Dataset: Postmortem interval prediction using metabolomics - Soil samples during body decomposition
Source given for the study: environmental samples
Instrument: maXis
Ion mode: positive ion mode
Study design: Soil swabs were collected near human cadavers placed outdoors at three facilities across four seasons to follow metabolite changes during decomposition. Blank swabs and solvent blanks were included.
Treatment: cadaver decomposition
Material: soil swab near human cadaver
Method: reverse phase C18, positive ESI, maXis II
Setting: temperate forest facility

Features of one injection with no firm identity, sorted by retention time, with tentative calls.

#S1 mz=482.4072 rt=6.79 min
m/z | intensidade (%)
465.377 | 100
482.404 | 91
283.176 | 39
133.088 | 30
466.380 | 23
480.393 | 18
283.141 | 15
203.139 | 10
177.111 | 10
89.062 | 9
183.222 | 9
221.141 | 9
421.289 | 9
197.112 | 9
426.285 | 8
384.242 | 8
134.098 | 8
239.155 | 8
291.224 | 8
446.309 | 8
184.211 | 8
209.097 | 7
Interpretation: Ion formula probably C25H56NO7+. This scan alone may not settle the call.
Fragment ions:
m/z 482.404 C25H56NO7+ precursor
m/z 465.377 C25H53O7+ (NH3 lost)
m/z 283.176 C12H27O7+

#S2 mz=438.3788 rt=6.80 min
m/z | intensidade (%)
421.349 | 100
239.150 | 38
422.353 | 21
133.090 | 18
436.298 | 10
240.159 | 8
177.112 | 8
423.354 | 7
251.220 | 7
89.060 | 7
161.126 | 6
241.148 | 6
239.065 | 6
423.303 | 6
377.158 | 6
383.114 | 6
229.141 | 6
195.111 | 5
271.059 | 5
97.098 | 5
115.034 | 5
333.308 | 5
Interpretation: C23H52NO6+; most likely C23H48O6 as [M+NH4]+. No structure assigned. This scan alone may not settle the call.
Fragment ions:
m/z 421.349 C23H49O6+ (NH3 lost)
m/z 239.150 C10H23O6+
m/z 229.141 C12H21O4+
Ranked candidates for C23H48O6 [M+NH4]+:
0.10 2-[2-[2-[2-(2-tridecoxyethoxy)ethoxy]ethoxy]ethoxy]ethanol, CCCCCCCCCCCCCOCCOCCOCCOCCOCCO
0.03 CC(C)CCCCCCCCCCOCCOCCOCCOCCOCCO
0.87 none of these

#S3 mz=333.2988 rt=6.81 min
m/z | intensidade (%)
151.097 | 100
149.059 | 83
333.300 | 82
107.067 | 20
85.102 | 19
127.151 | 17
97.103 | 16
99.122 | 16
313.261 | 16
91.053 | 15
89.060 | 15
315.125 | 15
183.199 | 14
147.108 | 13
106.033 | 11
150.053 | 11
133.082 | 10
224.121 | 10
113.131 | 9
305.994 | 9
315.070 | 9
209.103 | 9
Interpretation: C19H41O4+; most likely C19H40O4 as [M+H]+. No structure assigned.

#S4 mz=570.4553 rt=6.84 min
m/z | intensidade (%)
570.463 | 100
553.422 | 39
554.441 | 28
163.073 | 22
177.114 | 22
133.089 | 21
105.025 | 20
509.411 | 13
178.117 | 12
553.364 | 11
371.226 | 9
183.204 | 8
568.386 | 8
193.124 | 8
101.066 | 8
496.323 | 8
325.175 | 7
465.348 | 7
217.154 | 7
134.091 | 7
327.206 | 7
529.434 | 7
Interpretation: Composition C29H64NO9+; not identified further. This scan alone may not settle the call.

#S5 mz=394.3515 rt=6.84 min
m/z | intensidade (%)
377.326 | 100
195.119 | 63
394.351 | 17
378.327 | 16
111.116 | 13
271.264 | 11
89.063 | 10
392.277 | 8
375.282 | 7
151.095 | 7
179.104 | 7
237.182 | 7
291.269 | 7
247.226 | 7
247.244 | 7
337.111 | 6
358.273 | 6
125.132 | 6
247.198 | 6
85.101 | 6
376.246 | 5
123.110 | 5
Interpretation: C21H48NO5+; most likely C21H44O5 as [M+NH4]+. No structure assigned. Likely class: Organooxygen compounds. This scan alone may not settle the call.
Fragment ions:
m/z 394.351 C21H48NO5+ precursor
m/z 377.326 C21H45O5+ (NH3 lost)
m/z 291.269 C20H35O+
m/z 247.244 C18H31+
m/z 247.226 C14H31O3+
m/z 151.095 C6H15O4+
m/z 125.132 C9H17+
m/z 111.116 C8H15+
m/z 85.101 C6H13+
Ranked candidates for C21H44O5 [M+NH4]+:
0.21 2-[2-[2-(2-tridecoxyethoxy)ethoxy]ethoxy]ethanol, CCCCCCCCCCCCCOCCOCCOCCOCCO
0.09 2-[2-[2-[2-(11-methyldodecoxy)ethoxy]ethoxy]ethoxy]ethanol, CC(C)CCCCCCCCCCOCCOCCOCCOCCO
0.03 CCCCCCCCCC(C)CCOCCOCCOCCOCCO (in silico)
0.67 none of these

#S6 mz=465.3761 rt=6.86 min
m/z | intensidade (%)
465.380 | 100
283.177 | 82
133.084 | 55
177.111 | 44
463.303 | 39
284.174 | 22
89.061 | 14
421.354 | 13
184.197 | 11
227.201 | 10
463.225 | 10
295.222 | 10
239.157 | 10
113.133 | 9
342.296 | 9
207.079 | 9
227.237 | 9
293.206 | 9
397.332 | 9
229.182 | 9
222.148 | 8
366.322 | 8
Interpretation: Ion formula probably C25H53O7+.
Fragment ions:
m/z 465.380 C25H53O7+ precursor
m/z 421.354 C23H49O6+ (C2H4O lost)
m/z 397.332 C24H45O4+ (CH8O3 lost)
m/z 283.177 C12H27O7+
m/z 229.182 C13H25O3+
m/z 227.237 C15H31O+
m/z 227.201 C14H27O2+
m/z 113.133 C8H17+
Ranked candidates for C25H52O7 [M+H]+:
0.20 CCCCCCCCCCCCCOCCOCCOCCOCCOCCOCCO
0.06 CCCCCCCCOCCOCCOCCOCCOCCOCCOCCCCC
0.05 CCCCCCC(CCCCC)COCCOCCOCCOCCOCCOCCO
0.04 CCCCCCCCOCCOCCOCCOCCOCCOCCOCC(C)CC
0.04 CCCCCCCCC(CCCC)OCCOCCOCCOCCOCCOCCO
0.61 none of these

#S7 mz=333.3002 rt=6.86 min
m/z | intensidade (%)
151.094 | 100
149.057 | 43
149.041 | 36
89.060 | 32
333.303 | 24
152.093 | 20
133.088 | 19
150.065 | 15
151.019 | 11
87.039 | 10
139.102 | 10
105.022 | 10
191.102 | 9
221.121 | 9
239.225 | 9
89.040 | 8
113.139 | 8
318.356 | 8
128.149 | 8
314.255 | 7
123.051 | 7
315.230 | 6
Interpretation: Ion formula probably C19H41O4+. Some main peaks are unassigned, so the spectrum may be mixed.

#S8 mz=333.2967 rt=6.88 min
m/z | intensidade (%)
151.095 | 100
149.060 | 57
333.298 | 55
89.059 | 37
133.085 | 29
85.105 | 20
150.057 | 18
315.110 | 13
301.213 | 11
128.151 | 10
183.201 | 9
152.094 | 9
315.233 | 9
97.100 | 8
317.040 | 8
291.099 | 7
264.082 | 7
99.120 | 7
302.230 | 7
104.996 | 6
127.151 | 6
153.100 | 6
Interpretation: C19H41O4+; most likely C19H40O4 as [M+H]+. No structure assigned. This scan alone may not settle the call.
Fragment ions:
m/z 333.298 C19H41O4+ precursor
m/z 151.095 C6H15O4+
m/z 97.100 C7H13+
Ranked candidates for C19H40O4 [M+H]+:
0.28 2-[2-(2-tridecoxyethoxy)ethoxy]ethanol, CCCCCCCCCCCCCOCCOCCOCCO
0.04 2-[2-(2-tridecan-6-yloxyethoxy)ethoxy]ethanol, CCCCCCCC(CCCCC)OCCOCCOCCO
0.68 none of these

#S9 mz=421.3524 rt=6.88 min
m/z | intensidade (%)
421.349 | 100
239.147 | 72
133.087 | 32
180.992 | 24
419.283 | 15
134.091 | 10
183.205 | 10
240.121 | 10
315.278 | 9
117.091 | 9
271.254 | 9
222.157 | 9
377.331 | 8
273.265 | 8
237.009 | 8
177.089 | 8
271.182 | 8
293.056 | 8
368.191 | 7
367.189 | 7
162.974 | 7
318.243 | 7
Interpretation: Ion formula probably C23H49O6+. This scan alone may not settle the call.

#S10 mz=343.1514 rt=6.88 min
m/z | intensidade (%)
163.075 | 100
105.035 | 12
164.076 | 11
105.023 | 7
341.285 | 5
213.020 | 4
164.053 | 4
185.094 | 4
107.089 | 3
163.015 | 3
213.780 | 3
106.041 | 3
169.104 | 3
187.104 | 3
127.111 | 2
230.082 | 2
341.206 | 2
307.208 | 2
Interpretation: [M+H]+ of C20H22O5, probably Di(propylene glycol) dibenzoate, CC(COCC(C)OC(=O)c1ccccc1)OC(=O)c1ccccc1. This scan alone may not settle the call.
Fragment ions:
m/z 163.075 C10H11O2+ (*CC(C)OC(=O)c1ccccc1)
Ranked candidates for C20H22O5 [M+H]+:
0.76 Di(propylene glycol) dibenzoate, CC(COCC(C)OC(=O)c1ccccc1)OC(=O)c1ccccc1
0.07 2-(2-benzoyloxypropoxy)propyl benzoate, CC(COC(=O)c1ccccc1)OCC(C)OC(=O)c1ccccc1
0.17 none of these

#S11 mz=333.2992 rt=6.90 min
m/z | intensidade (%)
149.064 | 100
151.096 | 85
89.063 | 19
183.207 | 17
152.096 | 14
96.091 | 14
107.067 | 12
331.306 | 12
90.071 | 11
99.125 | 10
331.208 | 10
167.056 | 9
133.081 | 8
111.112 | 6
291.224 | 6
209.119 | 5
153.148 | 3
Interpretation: Composition C19H41O4+; not identified further. This scan alone may not settle the call. Some main peaks are unassigned, so the spectrum may be mixed.

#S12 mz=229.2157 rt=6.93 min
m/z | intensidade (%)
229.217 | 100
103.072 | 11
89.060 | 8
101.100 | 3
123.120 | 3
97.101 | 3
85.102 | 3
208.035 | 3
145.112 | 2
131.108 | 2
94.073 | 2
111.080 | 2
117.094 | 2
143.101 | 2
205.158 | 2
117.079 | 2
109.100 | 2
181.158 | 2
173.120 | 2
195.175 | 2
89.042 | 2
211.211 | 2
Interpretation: C14H29O2+; most likely C14H28O2 as [M+H]+. No structure assigned.

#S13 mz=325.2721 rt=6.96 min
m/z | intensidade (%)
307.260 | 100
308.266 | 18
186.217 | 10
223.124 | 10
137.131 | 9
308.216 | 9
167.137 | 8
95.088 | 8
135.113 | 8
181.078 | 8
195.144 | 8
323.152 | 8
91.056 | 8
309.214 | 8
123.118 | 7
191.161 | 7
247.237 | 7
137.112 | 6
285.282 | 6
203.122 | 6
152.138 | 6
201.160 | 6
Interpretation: Tentatively CC(CCC1C(C)(O)CCC2C(C)(C)CCCC21C)CC(=O)O or a related isomer (C20H36O3, [M+H]+).
Fragment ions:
m/z 307.260 C20H35O2+ (H2O lost)
m/z 137.131 C10H17+
m/z 123.118 C9H15+
m/z 91.056 C7H7+
Ranked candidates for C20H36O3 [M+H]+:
0.43 CC(CCC1C(C)(O)CCC2C(C)(C)CCCC21C)CC(=O)O
0.57 none of these

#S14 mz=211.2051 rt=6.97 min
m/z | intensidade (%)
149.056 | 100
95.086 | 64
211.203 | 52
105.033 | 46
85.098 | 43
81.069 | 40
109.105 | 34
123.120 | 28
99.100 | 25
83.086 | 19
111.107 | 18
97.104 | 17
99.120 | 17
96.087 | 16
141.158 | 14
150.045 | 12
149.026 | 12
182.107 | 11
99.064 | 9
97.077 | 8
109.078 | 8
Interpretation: Composition C14H27O+; not identified further. This scan alone may not settle the call. Some main peaks are unassigned, so the spectrum may be mixed.

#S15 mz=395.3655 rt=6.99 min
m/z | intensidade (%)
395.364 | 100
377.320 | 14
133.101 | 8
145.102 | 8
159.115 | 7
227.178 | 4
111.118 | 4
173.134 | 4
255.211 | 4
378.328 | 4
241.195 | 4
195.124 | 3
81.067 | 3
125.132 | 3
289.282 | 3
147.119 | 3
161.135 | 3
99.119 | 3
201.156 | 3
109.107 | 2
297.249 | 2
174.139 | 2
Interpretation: Ion formula probably C29H47+.
